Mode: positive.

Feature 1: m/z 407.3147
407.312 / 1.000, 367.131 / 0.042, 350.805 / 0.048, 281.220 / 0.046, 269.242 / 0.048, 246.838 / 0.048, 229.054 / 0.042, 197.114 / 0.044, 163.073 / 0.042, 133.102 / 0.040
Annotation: Best ion formula, uncertain: C23H44NaO4+. Another ion of the same compound would help confirm this. tR 505 s.

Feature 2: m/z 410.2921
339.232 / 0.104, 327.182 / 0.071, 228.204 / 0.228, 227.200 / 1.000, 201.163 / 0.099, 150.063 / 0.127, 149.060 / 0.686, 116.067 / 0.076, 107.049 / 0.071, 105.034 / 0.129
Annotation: Best ion formula, uncertain: C23H40NO5+. Estimated probability 0.60. tR 468 s.
Annotated peaks: 105.034 C7H5O+; 107.049 C7H7O+; 149.060 C9H9O2+; 201.163 C15H21+; 227.200 C14H27O2+; 339.232 C23H31O2+

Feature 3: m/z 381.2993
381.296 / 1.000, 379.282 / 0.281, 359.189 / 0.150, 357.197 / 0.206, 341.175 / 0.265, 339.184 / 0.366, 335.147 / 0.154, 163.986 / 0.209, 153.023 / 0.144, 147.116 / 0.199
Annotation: Best ion formula, uncertain: C23H41O4+. Another ion of the same compound would help confirm this. Some main peaks are unassigned, so the spectrum may be mixed. tR 466 s.

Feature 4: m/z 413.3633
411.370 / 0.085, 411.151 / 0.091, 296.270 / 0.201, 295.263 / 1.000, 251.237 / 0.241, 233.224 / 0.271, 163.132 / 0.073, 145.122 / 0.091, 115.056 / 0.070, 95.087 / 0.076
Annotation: Best ion formula, uncertain: C25H49O4+. Estimated probability 0.51. tR 540 s.
Annotated peaks: 145.122 C8H17O2+; 163.132 C8H19O3+; 251.237 C17H31O+; 295.263 C19H35O2+

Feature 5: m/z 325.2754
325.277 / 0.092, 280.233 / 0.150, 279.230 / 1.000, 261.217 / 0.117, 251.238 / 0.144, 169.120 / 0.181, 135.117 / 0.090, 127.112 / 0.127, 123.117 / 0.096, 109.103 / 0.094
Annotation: Best ion formula, uncertain: C20H37O3+. Estimated probability 0.81. tR 452 s.
Annotated peaks: 123.117 C9H15+; 127.112 C8H15O+; 135.117 C10H15+; 169.120 C10H17O2+; 251.238 C17H31O+; 279.230 C18H31O2+

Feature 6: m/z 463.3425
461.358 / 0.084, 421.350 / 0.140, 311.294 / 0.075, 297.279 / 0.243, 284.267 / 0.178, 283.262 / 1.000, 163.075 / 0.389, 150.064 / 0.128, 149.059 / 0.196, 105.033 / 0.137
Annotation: Best ion formula, uncertain: C28H47O5+. Another ion of the same compound would help confirm this. Estimated probability 0.82. tR 544 s.
Annotated peaks: 105.033 C7H5O+; 149.059 C9H9O2+; 163.075 C10H11O2+; 283.262 C18H35O2+; 297.279 C19H37O2+; 311.294 C20H39O2+

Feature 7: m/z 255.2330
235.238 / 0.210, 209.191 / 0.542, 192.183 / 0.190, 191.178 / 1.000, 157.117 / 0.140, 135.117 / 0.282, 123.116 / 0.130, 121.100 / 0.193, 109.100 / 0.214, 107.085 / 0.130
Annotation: A weak lead: FA 14:1 ethyl ester, C16H30O2, [M+H]+. Estimated probability 0.58. tR 471 s.
Annotated peaks: 107.085 C8H11+; 109.100 C8H13+; 121.100 C9H13+; 123.116 C9H15+; 135.117 C10H15+; 191.178 C14H23+; 209.191 C14H25O+

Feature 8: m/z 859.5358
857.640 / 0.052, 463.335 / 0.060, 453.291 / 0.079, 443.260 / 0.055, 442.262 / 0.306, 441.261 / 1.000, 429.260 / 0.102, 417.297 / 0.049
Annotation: Best ion formula, uncertain: C50H76NaO10+. Another ion of the same compound would help confirm this. Estimated probability 0.62. tR 478 s.
Annotated peaks: 453.291 C27H42NaO4+

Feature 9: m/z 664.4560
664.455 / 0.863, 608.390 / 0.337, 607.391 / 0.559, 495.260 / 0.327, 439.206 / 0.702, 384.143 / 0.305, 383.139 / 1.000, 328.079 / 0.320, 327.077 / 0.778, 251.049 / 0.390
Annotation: Best ion formula, uncertain: C42H64O4P+. The selected precursor is its M+1 isotope peak. Estimated probability 0.86. tR 542 s.

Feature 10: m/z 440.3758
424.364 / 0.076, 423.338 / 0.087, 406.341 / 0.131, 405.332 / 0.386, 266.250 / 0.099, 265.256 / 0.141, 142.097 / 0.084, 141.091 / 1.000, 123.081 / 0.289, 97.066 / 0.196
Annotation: Best ion formula, uncertain: C26H50NO4+. A better scan would help confirm this. Estimated probability 0.76. tR 506 s.
Annotated peaks: 97.066 C6H9O+; 123.081 C8H11O+; 141.091 C8H13O2+; 266.250 C17H32NO+; 405.332 C26H45O3+

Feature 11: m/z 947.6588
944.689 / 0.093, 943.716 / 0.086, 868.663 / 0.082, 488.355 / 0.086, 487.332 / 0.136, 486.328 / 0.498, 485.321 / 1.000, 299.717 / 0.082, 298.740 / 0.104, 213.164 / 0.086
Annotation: Best ion formula, uncertain: C56H92NaO10+. Estimated probability 0.81. tR 541 s.
Annotated peaks: 213.164 C16H21+

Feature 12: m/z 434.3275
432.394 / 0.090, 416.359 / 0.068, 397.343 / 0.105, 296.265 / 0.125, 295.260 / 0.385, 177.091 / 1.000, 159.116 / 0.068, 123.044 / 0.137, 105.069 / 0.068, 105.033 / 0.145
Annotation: Best ion formula, uncertain: C26H44NO4+. Estimated probability 0.87. tR 522 s.
Annotated peaks: 105.033 C7H5O+; 105.069 C8H9+; 123.044 C7H7O2+; 159.116 C12H15+; 177.091 C11H13O2+; 295.260 C19H35O2+

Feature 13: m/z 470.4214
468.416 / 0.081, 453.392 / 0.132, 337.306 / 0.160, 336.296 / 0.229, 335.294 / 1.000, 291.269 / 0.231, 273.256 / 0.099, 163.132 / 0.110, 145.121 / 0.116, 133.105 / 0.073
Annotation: Best ion formula, uncertain: C28H56NO4+. Some main peaks are unassigned, so the spectrum may be mixed. tR 561 s.

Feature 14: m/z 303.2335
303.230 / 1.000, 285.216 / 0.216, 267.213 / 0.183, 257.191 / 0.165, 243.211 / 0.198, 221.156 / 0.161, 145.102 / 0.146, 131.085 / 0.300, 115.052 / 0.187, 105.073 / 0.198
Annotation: Best ion formula, uncertain: C20H31O2+. tR 461 s.

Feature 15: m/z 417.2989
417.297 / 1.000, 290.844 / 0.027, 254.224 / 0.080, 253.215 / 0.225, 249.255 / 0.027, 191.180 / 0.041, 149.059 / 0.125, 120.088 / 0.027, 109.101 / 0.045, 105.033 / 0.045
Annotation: Best ion formula, uncertain: C24H42NaO4+. Another ion of the same compound would help confirm this. Estimated probability 0.63. tR 478 s.
Annotated peaks: 105.033 C7H5O+; 109.101 C8H13+; 149.059 C9H9O2+; 191.180 C14H23+; 417.297 C24H42NaO4+ (precursor)

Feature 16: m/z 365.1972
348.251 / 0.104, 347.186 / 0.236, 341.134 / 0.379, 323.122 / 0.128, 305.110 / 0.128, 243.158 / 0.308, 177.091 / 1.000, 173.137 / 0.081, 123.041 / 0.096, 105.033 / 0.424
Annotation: Best ion formula, uncertain: C20H29O6+. Estimated probability 0.58. tR 331 s.
Annotated peaks: 105.033 C7H5O+; 177.091 C11H13O2+; 243.158 C13H23O4+; 347.186 C20H27O5+

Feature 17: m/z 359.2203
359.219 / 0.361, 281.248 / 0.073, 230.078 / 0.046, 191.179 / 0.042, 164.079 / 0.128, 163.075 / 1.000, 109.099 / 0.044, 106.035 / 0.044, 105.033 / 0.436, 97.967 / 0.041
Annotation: Best ion formula, uncertain: C20H32NaO4+. Another ion of the same compound would help confirm this. Estimated probability 0.84. tR 418 s.
Annotated peaks: 105.033 C7H5O+; 163.075 C10H11O2+; 191.179 C14H23+; 359.219 C20H32NaO4+ (precursor)

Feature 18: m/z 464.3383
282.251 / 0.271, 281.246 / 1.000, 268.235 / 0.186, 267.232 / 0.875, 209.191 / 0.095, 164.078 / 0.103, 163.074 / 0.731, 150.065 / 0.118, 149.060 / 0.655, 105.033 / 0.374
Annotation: Best ion formula, uncertain: C27H46NO5+. Another ion of the same compound would help confirm this. Estimated probability 0.53. tR 506 s.
Annotated peaks: 105.033 C7H5O+; 149.060 C9H9O2+; 163.074 C10H11O2+; 209.191 C14H25O+; 267.232 C17H31O2+; 281.246 C18H33O2+

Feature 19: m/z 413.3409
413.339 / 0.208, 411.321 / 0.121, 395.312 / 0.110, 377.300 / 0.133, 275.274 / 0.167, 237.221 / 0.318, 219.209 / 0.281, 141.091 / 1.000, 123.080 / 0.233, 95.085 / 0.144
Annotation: Best ion formula, uncertain: C28H45O2+. Estimated probability 0.69. tR 481 s.
Ranked candidates for C28H44O2 [M+H]+: 25-hydroxyvitamin D2, C=C1CCC(O)CC1=CC=C1CCCC2(C)C1CCC2C(C)C=CC(C)C(C)(C)O (0.24); C=C(O)C(C)CCCC(C)C1CCC2C3CCC4=CC(=O)CCC4(C)C3CCC12C (0.10); C=C(C)C(C)CC(O)C(C)C1CCC2C3CCC4=CC(=O)CCC4(C)C3CCC12C (0.09); none of these (0.57)
Annotated peaks: 95.085 C7H11+; 123.080 C8H11O+; 141.091 C8H13O2+; 219.209 C16H27+; 237.221 C16H29O+; 275.274 C20H35+; 413.339 C28H45O2+ (precursor)

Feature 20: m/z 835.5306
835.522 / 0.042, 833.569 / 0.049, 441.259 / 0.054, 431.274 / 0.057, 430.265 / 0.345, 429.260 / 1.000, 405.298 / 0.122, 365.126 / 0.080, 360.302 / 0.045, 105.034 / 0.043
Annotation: Best ion formula, uncertain: C48H76NaO10+. Estimated probability 0.84. tR 479 s.
Annotated peaks: 105.034 C7H5O+; 835.522 C48H76NaO10+ (precursor)

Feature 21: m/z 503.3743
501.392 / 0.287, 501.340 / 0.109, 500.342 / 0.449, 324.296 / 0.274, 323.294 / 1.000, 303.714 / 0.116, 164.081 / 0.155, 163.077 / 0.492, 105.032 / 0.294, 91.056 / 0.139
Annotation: Best ion formula, uncertain: C31H51O5+. tR 563 s.

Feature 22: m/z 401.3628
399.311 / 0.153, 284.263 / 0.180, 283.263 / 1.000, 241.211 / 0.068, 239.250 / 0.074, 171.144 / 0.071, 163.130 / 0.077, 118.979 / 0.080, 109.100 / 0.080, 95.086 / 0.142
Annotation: Best ion formula, uncertain: C24H49O4+. Estimated probability 0.64. tR 544 s.
Annotated peaks: 95.086 C7H11+; 109.100 C8H13+; 163.130 C8H19O3+; 283.263 C18H35O2+

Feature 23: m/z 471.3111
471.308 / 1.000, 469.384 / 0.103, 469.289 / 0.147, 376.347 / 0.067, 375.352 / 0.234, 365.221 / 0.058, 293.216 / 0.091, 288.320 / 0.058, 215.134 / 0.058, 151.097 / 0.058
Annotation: Best ion formula, uncertain: C27H44NaO5+. Another ion of the same compound would help confirm this. tR 521 s.

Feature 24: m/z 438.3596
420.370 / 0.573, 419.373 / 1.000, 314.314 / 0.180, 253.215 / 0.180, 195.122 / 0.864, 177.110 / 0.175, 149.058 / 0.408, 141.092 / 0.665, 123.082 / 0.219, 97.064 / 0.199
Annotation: Best ion formula, uncertain: C26H48NO4+. Another ion of the same compound would help confirm this. Some main peaks are unassigned, so the spectrum may be mixed. tR 483 s.

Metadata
Organism: Homo sapiens
Instrument: maXis
Sample metadata: material: skin swab
Data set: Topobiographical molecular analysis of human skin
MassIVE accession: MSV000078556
